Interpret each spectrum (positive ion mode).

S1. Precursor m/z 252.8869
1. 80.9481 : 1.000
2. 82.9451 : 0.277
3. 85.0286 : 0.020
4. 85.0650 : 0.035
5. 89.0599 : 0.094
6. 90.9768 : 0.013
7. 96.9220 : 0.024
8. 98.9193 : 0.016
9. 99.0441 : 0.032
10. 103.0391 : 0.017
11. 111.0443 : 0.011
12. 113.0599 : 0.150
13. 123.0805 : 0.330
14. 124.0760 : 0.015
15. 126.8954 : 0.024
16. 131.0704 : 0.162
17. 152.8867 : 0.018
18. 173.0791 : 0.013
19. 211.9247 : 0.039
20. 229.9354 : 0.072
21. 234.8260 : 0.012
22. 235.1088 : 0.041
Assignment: Reads as inorganic or metal-containing ion. Elutes at 0.7 min.

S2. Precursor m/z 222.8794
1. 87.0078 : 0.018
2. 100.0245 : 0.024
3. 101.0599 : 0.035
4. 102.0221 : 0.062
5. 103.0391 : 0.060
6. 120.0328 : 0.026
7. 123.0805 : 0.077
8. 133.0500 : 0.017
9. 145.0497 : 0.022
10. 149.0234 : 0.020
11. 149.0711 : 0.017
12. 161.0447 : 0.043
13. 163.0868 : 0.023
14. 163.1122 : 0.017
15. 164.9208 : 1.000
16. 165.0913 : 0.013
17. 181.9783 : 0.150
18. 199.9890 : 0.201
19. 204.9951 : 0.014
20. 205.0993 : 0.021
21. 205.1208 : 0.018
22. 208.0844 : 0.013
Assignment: No annotation. Elutes at 0.8 min.

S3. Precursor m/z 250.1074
1. 84.0444 : 0.020 "C4H6NO+"
2. 98.0602 : 0.028 "C5H8NO+"
3. 111.0443 : 0.036 "C6H7O2+"
4. 113.0597 : 0.022 "C6H9O2+"
5. 123.0760 : 0.179
6. 124.0758 : 0.084 "C7H10NO+"
7. 126.0551 : 0.068 "C6H8NO2+"
8. 138.0551 : 0.038 "C7H8NO2+"
9. 140.0706 : 0.030 "C7H10NO2+"
10. 141.0546 : 0.030 "C7H9O3+"
11. 160.1113 : 0.019 "C11H14N+"
12. 188.1077 : 0.021 "C12H14NO+"
13. 190.0862 : 0.025 "C11H12NO2+"
14. 190.1217 : 0.020
15. 200.0917 : 0.022 "C9H14NO4+"
16. 204.1017 : 0.075 "C12H14NO2+"
17. 206.1172 : 0.038 "C12H16NO2+"
18. 218.1026 : 0.045
19. 222.1123 : 0.021 "C12H16NO3+"
20. 232.0966 : 0.120 "C13H14NO3+"
21. 232.1354 : 0.059
22. 250.1080 : 1.000 "precursor"
Assignment: Ion formula C13H16NO4+; adduct and structure open. Elutes at 1.2 min.

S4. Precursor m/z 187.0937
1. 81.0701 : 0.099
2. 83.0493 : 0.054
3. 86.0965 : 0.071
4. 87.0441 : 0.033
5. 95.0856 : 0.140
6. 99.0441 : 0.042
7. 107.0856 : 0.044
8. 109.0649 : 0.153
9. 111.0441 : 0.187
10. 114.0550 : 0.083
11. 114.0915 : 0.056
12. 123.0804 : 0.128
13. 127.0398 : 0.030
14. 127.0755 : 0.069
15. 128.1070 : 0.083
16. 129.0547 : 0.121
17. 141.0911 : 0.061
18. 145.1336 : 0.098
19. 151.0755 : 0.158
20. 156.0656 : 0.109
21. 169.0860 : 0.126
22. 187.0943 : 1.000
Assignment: Fragments with one fitting formula: 156.0656 C7H10NO3+, 129.0547 C6H9O3+, 114.0915 C6H12NO+, 114.0550 C5H8NO2+, 111.0441 C6H7O2+. Elutes at 2.1 min.

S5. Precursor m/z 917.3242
1. 81.0337 : 0.241 "C5H5O+"
2. 85.0286 : 0.127 "C4H5O2+"
3. 97.0285 : 0.219 "C5H5O2+"
4. 99.0440 : 0.078 "C5H7O2+"
5. 108.0444 : 0.135 "C6H6NO+"
6. 109.0285 : 1.000 "C6H5O2+"
7. 126.0551 : 0.404 "C6H8NO2+"
8. 127.0391 : 0.607 "C6H7O3+"
9. 138.0551 : 0.516 "C7H8NO2+"
10. 145.0497 : 0.056 "C6H9O4+"
11. 150.0551 : 0.444 "C8H8NO2+"
12. 168.0657 : 0.696 "C8H10NO3+"
13. 169.0496 : 0.113 "C8H9O4+"
14. 187.0602 : 0.659 "C8H11O5+"
15. 204.0866 : 0.136 "C8H14NO5+"
16. 205.0709 : 0.141 "C8H13O6+"
17. 210.0763 : 0.860 "C10H12NO4+"
18. 228.0869 : 0.101 "C10H14NO5+"
19. 229.0710 : 0.160 "C10H13O6+"
20. 246.0975 : 0.314 "C10H16NO6+"
21. 247.0818 : 0.086 "C10H15O7+"
22. 295.0829 : 0.078
Assignment: C36H57N2O25+; most likely C36H56N2O25 as [M+H]+. No structure assigned. Elutes at 3.0 min.

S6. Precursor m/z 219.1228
1. 87.0442 : 1.000 "C4H7O2+"
2. 120.0807 : 0.017
3. 131.0705 : 0.027
4. 131.0854 : 0.013
5. 145.1013 : 0.014
6. 159.0805 : 0.015
7. 159.0922 : 0.011
8. 159.1169 : 0.010
9. 173.0961 : 0.020
10. 201.1048 : 0.021
11. 201.1398 : 0.022
Assignment: Best ion formula, uncertain: C10H19O5+. Elutes at 3.7 min.

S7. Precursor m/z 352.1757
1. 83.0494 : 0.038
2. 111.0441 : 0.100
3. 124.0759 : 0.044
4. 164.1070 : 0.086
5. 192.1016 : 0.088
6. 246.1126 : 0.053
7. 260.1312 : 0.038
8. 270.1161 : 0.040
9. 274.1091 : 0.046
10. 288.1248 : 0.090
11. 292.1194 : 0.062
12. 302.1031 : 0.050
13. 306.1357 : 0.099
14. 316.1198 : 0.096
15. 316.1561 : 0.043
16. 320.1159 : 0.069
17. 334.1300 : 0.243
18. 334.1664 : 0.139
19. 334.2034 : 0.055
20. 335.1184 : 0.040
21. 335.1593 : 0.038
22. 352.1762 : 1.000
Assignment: Best ion formula, uncertain: C18H26NO6+. Elutes at 3.8 min.

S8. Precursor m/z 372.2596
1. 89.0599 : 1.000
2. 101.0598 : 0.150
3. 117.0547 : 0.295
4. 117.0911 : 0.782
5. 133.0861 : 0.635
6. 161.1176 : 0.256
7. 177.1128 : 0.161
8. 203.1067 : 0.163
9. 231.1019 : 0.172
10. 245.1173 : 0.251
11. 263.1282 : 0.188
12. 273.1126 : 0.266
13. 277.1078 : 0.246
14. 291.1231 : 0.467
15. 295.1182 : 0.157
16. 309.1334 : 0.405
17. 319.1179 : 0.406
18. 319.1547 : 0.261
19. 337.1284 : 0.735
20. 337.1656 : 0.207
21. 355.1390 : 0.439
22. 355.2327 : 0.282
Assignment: C16H38NO8+; most likely C16H34O8 as [M+NH4]+. No structure assigned. Elutes at 4.5 min.

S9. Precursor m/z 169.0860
1. 79.0544 : 0.068 "C6H7+"
2. 81.0700 : 0.445 "C6H9+"
3. 93.0699 : 0.030
4. 95.0491 : 0.033
5. 95.0855 : 0.081 "C7H11+"
6. 99.0804 : 0.025
7. 107.0856 : 0.030
8. 109.0648 : 1.000 "C7H9O+"
9. 109.1012 : 0.129
10. 111.0440 : 0.156 "C6H7O2+"
11. 111.0803 : 0.033
12. 113.0597 : 0.018
13. 123.0804 : 0.536 "C8H11O+"
14. 123.1167 : 0.510
15. 127.0753 : 0.076 "C7H11O2+"
16. 127.1115 : 0.014
17. 137.0597 : 0.048 "C8H9O2+"
18. 141.0910 : 0.045 "C8H13O2+"
19. 151.0391 : 0.018
20. 151.0753 : 0.052 "C9H11O2+"
21. 151.1117 : 0.046
22. 169.0862 : 0.140 "precursor"
Assignment: C9H13O3+; most likely C9H12O3 as [M+H]+. No structure assigned. Elutes at 5.9 min.

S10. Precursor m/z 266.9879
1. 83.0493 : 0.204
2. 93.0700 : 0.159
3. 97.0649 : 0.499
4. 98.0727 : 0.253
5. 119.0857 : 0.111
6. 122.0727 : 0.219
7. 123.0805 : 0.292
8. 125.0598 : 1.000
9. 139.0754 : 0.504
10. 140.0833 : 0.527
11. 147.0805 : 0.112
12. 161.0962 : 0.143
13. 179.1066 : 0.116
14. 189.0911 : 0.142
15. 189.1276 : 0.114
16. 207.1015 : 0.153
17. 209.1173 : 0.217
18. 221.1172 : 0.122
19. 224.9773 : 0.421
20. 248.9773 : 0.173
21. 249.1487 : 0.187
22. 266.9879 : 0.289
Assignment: Precursor loses H2O to 248.9773, C2H2O to 224.9773. Elutes at 6.2 min.

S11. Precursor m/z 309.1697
1. 107.0857 : 0.268 "C8H11+"
2. 109.0649 : 0.267 "C7H9O+"
3. 111.0441 : 0.215 "C6H7O2+"
4. 119.0856 : 0.200 "C9H11+"
5. 121.1012 : 0.230 "C9H13+"
6. 123.0805 : 0.638 "C8H11O+"
7. 125.0961 : 0.246 "C8H13O+"
8. 137.0962 : 0.409 "C9H13O+"
9. 139.0754 : 0.570 "C8H11O2+"
10. 182.0939 : 0.221 "C10H14O3+•"
11. 193.0862 : 0.250 "C11H13O3+"
12. 229.1429 : 0.215 "C12H21O4+"
13. 230.1471 : 1.000
14. 231.1021 : 0.240 "C14H15O3+"
15. 231.1382 : 0.321 "C15H19O2+"
16. 245.1541 : 0.211 "C16H21O2+"
17. 249.1102 : 0.623
18. 249.1488 : 0.241 "C15H21O3+"
19. 260.1578 : 0.576
20. 277.1438 : 0.310 "C16H21O4+"
21. 291.1599 : 0.350 "C17H23O4+"
22. 309.1690 : 0.791 "precursor"
Assignment: Best ion formula, uncertain: C17H25O5+. Elutes at 7.4 min.

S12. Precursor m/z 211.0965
1. 81.0700 : 0.022
2. 95.0855 : 0.023
3. 107.0855 : 0.033
4. 109.0648 : 0.200 "C7H9O+"
5. 109.1012 : 0.023
6. 111.0804 : 0.020
7. 121.1012 : 0.023
8. 123.0804 : 0.163 "C8H11O+"
9. 123.1168 : 0.043 "C9H15+"
10. 133.1012 : 0.037
11. 137.0598 : 0.026
12. 137.0961 : 0.033
13. 147.1169 : 0.026
14. 151.0754 : 1.000 "C9H11O2+"
15. 151.1113 : 0.087
16. 165.1274 : 0.026
17. 169.0860 : 0.039
18. 175.1118 : 0.024
19. 179.0703 : 0.031
20. 179.1065 : 0.027
21. 193.1223 : 0.034
22. 211.0964 : 0.150 "precursor"
Assignment: C11H15O4+; most likely C11H14O4 as [M+H]+. No structure assigned. Elutes at 7.5 min.

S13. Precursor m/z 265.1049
1. 107.0856 : 0.057 "C8H11+"
2. 109.0648 : 0.043 "C7H9O+"
3. 119.0856 : 0.048 "C9H11+"
4. 121.1012 : 0.044 "C9H13+"
5. 123.0804 : 0.101 "C8H11O+"
6. 135.0805 : 0.040 "C9H11O+"
7. 145.1013 : 0.055 "C11H13+"
8. 159.1169 : 0.082
9. 161.0962 : 0.056 "C11H13O+"
10. 173.1328 : 0.045
11. 177.1275 : 0.043
12. 187.1118 : 0.077
13. 189.0910 : 0.048 "C12H13O2+"
14. 191.0692 : 0.039
15. 191.1068 : 0.042 "C12H15O2+"
16. 201.1273 : 0.055
17. 205.1223 : 0.107
18. 219.1381 : 0.095
19. 220.1781 : 0.042
20. 229.1227 : 0.047
21. 247.1331 : 0.167
22. 265.1049 : 1.000 "precursor"
Assignment: C12H18NaO5+; most likely C12H18O5 as [M+Na]+. No structure assigned. Elutes at 7.5 min.

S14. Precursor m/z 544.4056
1. 81.0701 : 0.075 "C6H9+"
2. 83.0857 : 0.131 "C6H11+"
3. 87.0441 : 0.122 "C4H7O2+"
4. 89.0598 : 0.929 "C4H9O2+"
5. 97.1012 : 0.598 "C7H13+"
6. 101.0598 : 0.100 "C5H9O2+"
7. 103.0754 : 0.382 "C5H11O2+"
8. 107.0855 : 0.114 "C8H11+"
9. 115.0755 : 0.123 "C6H11O2+"
10. 117.0911 : 0.669 "C6H13O2+"
11. 125.0962 : 1.000 "C8H13O+"
12. 131.0703 : 0.097 "C6H11O3+"
13. 133.0860 : 0.611 "C6H13O3+"
14. 157.1224 : 0.314 "C9H17O2+"
15. 161.1174 : 0.213 "C8H17O3+"
16. 169.1224 : 0.707 "C10H17O2+"
17. 175.1330 : 0.214 "C9H19O3+"
18. 177.1123 : 0.173 "C8H17O4+"
19. 187.1332 : 0.077 "C10H19O3+"
20. 219.1592 : 0.111 "C11H23O4+"
21. 229.1436 : 0.354 "C12H21O4+"
22. 495.3172 : 0.079
Assignment: C26H58NO10+; most likely C26H54O10 as [M+NH4]+. No structure assigned. Elutes at 7.7 min.
Chance of each structure for C26H54O10 [M+NH4]+: OCCCCCCCCCCOCCOCCOCCOCCOCCOCCOCCOCCO (in silico), p=0.10; CCCCCCCCC(O)COCCOCCOCCOCCOCCOCCOCCOCCO, p=0.04; not listed, p=0.86

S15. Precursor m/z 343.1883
1. 81.0700 : 0.271 "C6H9+"
2. 83.0857 : 0.632 "C6H11+"
3. 93.0700 : 0.306 "C7H9+"
4. 95.0857 : 0.342 "C7H11+"
5. 98.9842 : 0.933 "H4O4P+"
6. 101.0962 : 0.689 "C6H13O+"
7. 107.0856 : 0.348 "C8H11+"
8. 109.0648 : 0.311 "C7H9O+"
9. 109.1015 : 0.278 "C8H13+"
10. 113.0961 : 0.274 "C7H13O+"
11. 119.0857 : 0.290 "C9H11+"
12. 121.1012 : 0.355 "C9H13+"
13. 123.0806 : 0.321 "C8H11O+"
14. 125.0000 : 0.313 "C2H6O4P+"
15. 133.1015 : 0.271 "C10H13+"
16. 143.0104 : 0.886 "C2H8O5P+"
17. 145.1015 : 0.269 "C11H13+"
18. 199.0737 : 0.332 "C6H16O5P+"
19. 243.0995 : 1.000 "C8H20O6P+"
20. 297.1489 : 0.287
21. 325.1439 : 0.300
22. 325.1802 : 0.339
Assignment: Tentatively bis(2-butoxyethyl) 2-hydroxyethyl phosphate, CCCCOCCOP(=O)(OCCO)OCCOCCCC or a related isomer (C14H31O7P, [M+H]+). Elutes at 8.3 min.
Chance of each structure for C14H31O7P [M+H]+: bis(2-butoxyethyl) 2-hydroxyethyl phosphate, CCCCOCCOP(=O)(OCCO)OCCOCCCC, p=0.23; not listed, p=0.77

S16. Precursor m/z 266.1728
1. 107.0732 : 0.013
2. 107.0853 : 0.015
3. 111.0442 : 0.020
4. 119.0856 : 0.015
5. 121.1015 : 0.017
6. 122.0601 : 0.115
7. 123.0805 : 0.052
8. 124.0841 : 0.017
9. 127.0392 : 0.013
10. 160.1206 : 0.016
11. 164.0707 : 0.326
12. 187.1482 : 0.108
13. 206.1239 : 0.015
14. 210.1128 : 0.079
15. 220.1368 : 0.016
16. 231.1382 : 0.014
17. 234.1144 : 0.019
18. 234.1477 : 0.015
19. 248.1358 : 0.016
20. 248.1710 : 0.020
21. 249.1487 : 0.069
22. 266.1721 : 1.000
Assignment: Best ion formula, uncertain: C13H25NNaO3+. This ion alone may not settle the call. Elutes at 8.3 min.

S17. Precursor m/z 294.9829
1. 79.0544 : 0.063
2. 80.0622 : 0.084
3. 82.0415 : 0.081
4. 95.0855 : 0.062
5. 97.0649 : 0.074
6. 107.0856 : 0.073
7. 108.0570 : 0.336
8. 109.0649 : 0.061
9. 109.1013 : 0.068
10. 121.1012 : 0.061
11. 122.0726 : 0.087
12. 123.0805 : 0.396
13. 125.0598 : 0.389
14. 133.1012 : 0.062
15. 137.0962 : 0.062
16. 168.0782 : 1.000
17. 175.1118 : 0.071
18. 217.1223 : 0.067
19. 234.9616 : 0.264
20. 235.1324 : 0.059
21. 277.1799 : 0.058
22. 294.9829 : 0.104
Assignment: Precursor loses C2H4O2 to 234.9616. Fragments with one fitting formula: 79.0544 C6H7+. Elutes at 8.6 min.

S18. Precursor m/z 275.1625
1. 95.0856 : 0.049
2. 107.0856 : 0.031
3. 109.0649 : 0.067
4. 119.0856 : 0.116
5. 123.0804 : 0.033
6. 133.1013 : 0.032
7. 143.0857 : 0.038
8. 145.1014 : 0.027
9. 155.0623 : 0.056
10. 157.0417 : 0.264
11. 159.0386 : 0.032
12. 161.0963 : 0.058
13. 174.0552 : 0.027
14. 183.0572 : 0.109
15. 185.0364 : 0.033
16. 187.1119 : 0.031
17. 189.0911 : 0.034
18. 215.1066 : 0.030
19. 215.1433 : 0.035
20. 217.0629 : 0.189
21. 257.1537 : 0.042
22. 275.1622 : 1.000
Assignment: Ion formula C15H24NaO3+; adduct and structure open. This ion alone may not settle the call. Elutes at 8.8 min.

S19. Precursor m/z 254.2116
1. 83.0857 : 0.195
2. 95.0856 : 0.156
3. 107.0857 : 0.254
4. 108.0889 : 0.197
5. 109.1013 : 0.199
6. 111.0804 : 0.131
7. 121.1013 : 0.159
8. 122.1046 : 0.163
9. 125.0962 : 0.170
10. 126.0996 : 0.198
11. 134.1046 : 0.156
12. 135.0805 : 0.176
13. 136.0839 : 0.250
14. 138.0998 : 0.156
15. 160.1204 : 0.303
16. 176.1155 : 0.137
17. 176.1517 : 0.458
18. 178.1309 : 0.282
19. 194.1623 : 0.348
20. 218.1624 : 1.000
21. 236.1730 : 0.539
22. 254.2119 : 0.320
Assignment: Ion formula C15H28NO2+; adduct and structure open. This scan alone may not settle the call. Some main peaks are unassigned, so the spectrum may be mixed. Elutes at 8.9 min.

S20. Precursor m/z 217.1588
1. 83.0492 : 0.105 "C5H7O+"
2. 111.0440 : 1.000
3. 119.0855 : 0.039
4. 131.0854 : 0.101 "C10H11+"
5. 133.0647 : 0.045 "C9H9O+"
6. 133.1010 : 0.031
7. 142.0777 : 0.072
8. 143.0854 : 0.035
9. 145.1011 : 0.031
10. 147.1167 : 0.030
11. 156.0934 : 0.160 "C12H12+•"
12. 157.1012 : 0.563 "C12H13+"
13. 159.0803 : 0.054 "C11H11O+"
14. 161.0960 : 0.029
15. 171.1167 : 0.635 "C13H15+"
16. 173.0961 : 0.028
17. 173.1323 : 0.088 "C13H17+"
18. 175.1116 : 0.142 "C12H15O+"
19. 189.1273 : 0.399 "C13H17O+"
20. 199.1116 : 0.286
21. 202.0985 : 0.035
22. 217.1594 : 0.054 "precursor"
Assignment: Ion formula C15H21O+; adduct and structure open. Elutes at 8.9 min.

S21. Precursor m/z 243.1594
1. 81.0701 : 0.107 "C6H9+"
2. 83.0857 : 0.161 "C6H11+"
3. 85.0649 : 0.213 "C5H9O+"
4. 95.0856 : 0.064 "C7H11+"
5. 107.0856 : 0.441 "C8H11+"
6. 109.0649 : 0.491 "C7H9O+"
7. 119.0856 : 0.070 "C9H11+"
8. 123.0806 : 0.067 "C8H11O+"
9. 123.1169 : 0.558 "C9H15+"
10. 125.0962 : 0.171 "C8H13O+"
11. 135.0805 : 1.000
12. 147.1169 : 0.227 "C11H15+"
13. 151.1119 : 0.099 "C10H15O+"
14. 157.1016 : 0.100 "C12H13+"
15. 157.1223 : 0.135 "C9H17O2+"
16. 165.1275 : 0.168 "C11H17O+"
17. 175.1119 : 0.623 "C12H15O+"
18. 183.1380 : 0.145 "C11H19O2+"
19. 185.1174 : 0.158 "C10H17O3+"
20. 193.1224 : 0.379 "C12H17O2+"
21. 207.1381 : 0.376 "C13H19O2+"
22. 225.1481 : 0.126 "C13H21O3+"
Assignment: C13H23O4+; most likely C13H22O4 as [M+H]+. No structure assigned. Elutes at 9.3 min.

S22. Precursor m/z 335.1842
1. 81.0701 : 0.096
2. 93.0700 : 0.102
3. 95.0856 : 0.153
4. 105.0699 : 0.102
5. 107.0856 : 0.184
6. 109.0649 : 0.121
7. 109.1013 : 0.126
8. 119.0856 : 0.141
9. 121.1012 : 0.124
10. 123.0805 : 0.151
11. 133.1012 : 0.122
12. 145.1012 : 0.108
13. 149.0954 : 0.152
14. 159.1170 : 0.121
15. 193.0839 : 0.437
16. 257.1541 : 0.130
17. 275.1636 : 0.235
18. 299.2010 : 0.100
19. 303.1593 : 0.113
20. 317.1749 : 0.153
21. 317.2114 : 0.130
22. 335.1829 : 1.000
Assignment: Precursor loses C2H4O2 to 275.1636. Fragments with one fitting formula: 159.1170 C12H15+, 145.1012 C11H13+, 133.1012 C10H13+, 123.0805 C8H11O+, 121.1012 C9H13+, 119.0856 C9H11+, 109.1013 C8H13+, 109.0649 C7H9O+, 107.0856 C8H11+, 105.0699 C8H9+, 95.0856 C7H11+, 93.0700 C7H9+, 81.0701 C6H9+. Elutes at 9.4 min.

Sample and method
Source given for the study: environmental samples
Acquired on: Q Exactive
Material: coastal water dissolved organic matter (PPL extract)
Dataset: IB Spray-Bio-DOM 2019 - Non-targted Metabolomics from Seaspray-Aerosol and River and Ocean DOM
